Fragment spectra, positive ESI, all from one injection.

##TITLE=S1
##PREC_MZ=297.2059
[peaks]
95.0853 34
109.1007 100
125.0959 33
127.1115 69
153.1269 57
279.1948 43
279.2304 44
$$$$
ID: Tentative composition C17H29O4+. (p = 0.62) The spectrum may be mixed. Eluted at 1.4 min. Collision energy 30.
Assigned peaks: 279.1948: C17H27O3+ (loss of H2O) | 153.1269: C10H17O+ | 127.1115: C8H15O+ | 125.0959: C8H13O+ | 109.1007: C8H13+ | 95.0853: C7H11+

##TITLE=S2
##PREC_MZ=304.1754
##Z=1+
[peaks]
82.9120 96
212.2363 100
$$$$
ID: Tentative composition C14H26NO6+. A better scan would help confirm this. The spectrum may be mixed. Eluted at 1.4 min. Collision energy 30.

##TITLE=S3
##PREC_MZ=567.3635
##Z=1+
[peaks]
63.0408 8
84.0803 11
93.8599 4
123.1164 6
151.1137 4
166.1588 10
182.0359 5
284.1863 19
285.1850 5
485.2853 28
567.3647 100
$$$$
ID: Possibly a dimer of the ion at 284.1863. By mass alone: 166.1588 C11H20N+, 123.1164 C9H15+, 84.0803 C5H10N+. Commonly read as 84.0803 (lysine or pipecolate immonium), though other structures fit. No formula scored well. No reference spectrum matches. Eluted at 1.4 min. Collision energy 30.

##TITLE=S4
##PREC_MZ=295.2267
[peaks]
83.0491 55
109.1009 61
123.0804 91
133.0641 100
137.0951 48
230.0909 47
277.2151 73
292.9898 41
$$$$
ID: Likely formula C18H30O3 ([M+H]+, ion C18H31O3+). (p = 0.88) The spectrum may be mixed. Eluted at 1.4 min. Collision energy 30.
Assigned peaks: 277.2151: C18H29O2+ (loss of H2O) | 137.0951: C9H13O+ | 133.0641: C9H9O+ | 123.0804: C8H11O+ | 109.1009: C8H13+ | 83.0491: C5H7O+

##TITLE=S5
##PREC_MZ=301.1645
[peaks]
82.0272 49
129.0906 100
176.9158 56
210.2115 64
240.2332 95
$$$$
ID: Tentative composition C15H25O6+. A better scan would help confirm this. Some main peaks are unassigned, so the spectrum may be mixed. The spectrum may be mixed. Eluted at 1.4 min. Collision energy 30.

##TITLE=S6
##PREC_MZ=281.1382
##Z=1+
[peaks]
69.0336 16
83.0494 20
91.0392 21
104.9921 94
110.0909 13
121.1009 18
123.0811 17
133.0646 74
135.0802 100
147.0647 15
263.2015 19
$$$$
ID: Tentative composition C15H21O5+. (p = 0.81). Eluted at 1.4 min. Collision energy 30.
Ranked candidates for C15H20O5 [M+H]+: Phaseic acid, CC(C=CC1(O)C2(C)COC1(C)CC(=O)C2)=CC(=O)O 0.20 | other 0.80
Assigned peaks: 147.0647: C6H11O4+ | 135.0802: C9H11O+ | 133.0646: C9H9O+ | 123.0811: C8H11O+ | 121.1009: C9H13+ | 91.0392: C3H7O3+ | 83.0494: C5H7O+ | 69.0336: C4H5O+

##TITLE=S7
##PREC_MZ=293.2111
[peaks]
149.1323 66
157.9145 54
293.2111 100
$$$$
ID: The ion is C18H29O3+. A better scan would help confirm this. (p = 0.94) The spectrum may be mixed. Eluted at 1.4 min. Collision energy 30.
Assigned peaks: 293.2111: C18H29O3+ precursor | 149.1323: C11H17+

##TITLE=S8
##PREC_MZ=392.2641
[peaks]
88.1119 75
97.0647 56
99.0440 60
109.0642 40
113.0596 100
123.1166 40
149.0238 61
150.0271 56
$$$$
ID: Tentative composition C19H38NO7+. (p = 0.51) The spectrum may be mixed. Eluted at 1.4 min. Collision energy 30.
Assigned peaks: 149.0238: C8H5O3+ | 123.1166: C9H15+ | 113.0596: C6H9O2+ | 109.0642: C7H9O+ | 99.0440: C5H7O2+ | 97.0647: C6H9O+ | 88.1119: C5H14N+

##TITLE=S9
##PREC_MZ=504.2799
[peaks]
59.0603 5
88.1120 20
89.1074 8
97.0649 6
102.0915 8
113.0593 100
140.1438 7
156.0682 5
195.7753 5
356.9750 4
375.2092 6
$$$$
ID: By mass alone: 113.0593 C6H9O2+, 102.0915 C5H12NO+, 97.0649 C6H9O+, 89.1074 C4H13N2+, 88.1120 C5H14N+. No formula scored well. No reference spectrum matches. The spectrum may be mixed. Eluted at 1.4 min. Collision energy 30.

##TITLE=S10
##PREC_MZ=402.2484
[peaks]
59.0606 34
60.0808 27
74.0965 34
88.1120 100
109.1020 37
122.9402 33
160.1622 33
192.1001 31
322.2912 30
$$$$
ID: Tentative composition C20H36NO7+. This ion alone may not settle the call. The spectrum may be mixed. Eluted at 1.4 min. Collision energy 30.

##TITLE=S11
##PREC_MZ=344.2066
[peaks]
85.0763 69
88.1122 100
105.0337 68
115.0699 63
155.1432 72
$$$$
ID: Tentative composition C17H30NO6+. A better scan would help confirm this. (p = 0.89) The spectrum may be mixed. Eluted at 1.4 min. Collision energy 30.
Assigned peaks: 155.1432: C10H19O+ | 105.0337: C7H5O+ | 88.1122: C5H14N+

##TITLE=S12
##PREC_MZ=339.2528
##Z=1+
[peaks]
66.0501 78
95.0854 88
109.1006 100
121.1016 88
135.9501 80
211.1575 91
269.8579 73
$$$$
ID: Tentative composition C20H35O4+. Some main peaks are unassigned, so the spectrum may be mixed. The spectrum may be mixed. Eluted at 1.4 min. Collision energy 30.

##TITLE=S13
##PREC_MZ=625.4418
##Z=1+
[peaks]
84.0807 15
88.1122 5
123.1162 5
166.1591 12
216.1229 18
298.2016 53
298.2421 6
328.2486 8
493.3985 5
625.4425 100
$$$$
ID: Losses from the precursor: C5H8O4 to 493.3985. By mass alone: 166.1591 C11H20N+, 123.1162 C9H15+, 88.1122 C5H14N+, 84.0807 C5H10N+. Commonly read as 84.0807 (lysine or pipecolate immonium), though other structures fit. No formula scored well. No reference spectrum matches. Eluted at 1.4 min. Collision energy 30.

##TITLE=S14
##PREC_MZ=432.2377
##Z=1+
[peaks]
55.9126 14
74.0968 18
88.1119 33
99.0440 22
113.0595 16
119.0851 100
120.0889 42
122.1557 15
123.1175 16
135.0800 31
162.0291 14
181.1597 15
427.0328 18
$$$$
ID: Tentative composition C24H34NO6+. (p = 0.79). Eluted at 1.4 min. Collision energy 30.
Assigned peaks: 135.0800: C9H11O+ | 123.1175: C9H15+ | 119.0851: C9H11+ | 113.0595: C6H9O2+ | 99.0440: C5H7O2+ | 88.1119: C5H14N+ | 74.0968: C4H12N+

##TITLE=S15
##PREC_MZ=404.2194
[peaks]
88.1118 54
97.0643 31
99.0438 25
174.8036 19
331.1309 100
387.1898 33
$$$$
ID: By mass alone: 99.0438 C5H7O2+, 97.0643 C6H9O+, 88.1118 C5H14N+. No formula scored well. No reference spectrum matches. The spectrum may be mixed. Eluted at 1.4 min. Collision energy 30.

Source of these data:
Source: Caenorhabditis elegans
Mass spectrometer: Thermo Orbitrap ID-X Tribrid
Medium: NGM plates with OP50, 51 mM NaCl
Time: day 1 adult
Genotype: wild type
Method: positive mode lipidomics, C18
Material: whole worms (day 1 adults)
Run details: sample source: C.Elegans tissue
Title: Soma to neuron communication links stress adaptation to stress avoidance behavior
